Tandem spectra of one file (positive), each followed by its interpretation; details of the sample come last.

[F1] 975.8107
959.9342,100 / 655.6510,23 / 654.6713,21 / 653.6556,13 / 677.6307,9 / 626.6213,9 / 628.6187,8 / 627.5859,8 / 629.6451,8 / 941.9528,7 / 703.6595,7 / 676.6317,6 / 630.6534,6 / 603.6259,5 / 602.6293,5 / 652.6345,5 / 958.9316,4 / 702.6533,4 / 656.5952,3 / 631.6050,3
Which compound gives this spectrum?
Best ion formula, uncertain: C63H108NO6+. What was isolated is the M+1 isotope of that ion. RT = 69.3 min

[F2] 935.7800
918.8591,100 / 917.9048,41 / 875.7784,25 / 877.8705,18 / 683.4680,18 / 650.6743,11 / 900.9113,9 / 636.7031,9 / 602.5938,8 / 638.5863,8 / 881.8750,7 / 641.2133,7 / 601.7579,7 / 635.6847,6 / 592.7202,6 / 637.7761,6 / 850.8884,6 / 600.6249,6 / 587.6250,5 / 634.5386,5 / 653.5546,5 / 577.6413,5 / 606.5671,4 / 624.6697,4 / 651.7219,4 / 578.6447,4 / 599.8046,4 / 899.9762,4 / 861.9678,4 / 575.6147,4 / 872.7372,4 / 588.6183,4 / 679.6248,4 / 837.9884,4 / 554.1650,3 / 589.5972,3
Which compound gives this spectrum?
Best ion formula, uncertain: C59H103N2O6+. Another ion of the same compound would help confirm this. RT = 68.4 min

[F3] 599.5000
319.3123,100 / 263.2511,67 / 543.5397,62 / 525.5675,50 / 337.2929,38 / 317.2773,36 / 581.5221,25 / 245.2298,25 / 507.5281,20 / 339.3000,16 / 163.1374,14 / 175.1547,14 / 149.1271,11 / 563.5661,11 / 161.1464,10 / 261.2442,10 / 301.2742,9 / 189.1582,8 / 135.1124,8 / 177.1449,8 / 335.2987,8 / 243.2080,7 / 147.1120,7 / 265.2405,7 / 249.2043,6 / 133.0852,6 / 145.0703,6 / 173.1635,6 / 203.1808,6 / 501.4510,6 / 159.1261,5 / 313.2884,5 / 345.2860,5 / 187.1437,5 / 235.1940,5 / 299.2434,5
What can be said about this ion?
Best ion formula, uncertain: C39H67O4+. Some main peaks are unassigned, so the spectrum may be mixed. RT = 69.2 min

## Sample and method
Organism or sample type: Mus musculus
Mass spectrometer: LTQ Orbitrap Velos
Time: 4 days
Method: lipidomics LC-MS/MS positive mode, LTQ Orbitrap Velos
Material: lung
Data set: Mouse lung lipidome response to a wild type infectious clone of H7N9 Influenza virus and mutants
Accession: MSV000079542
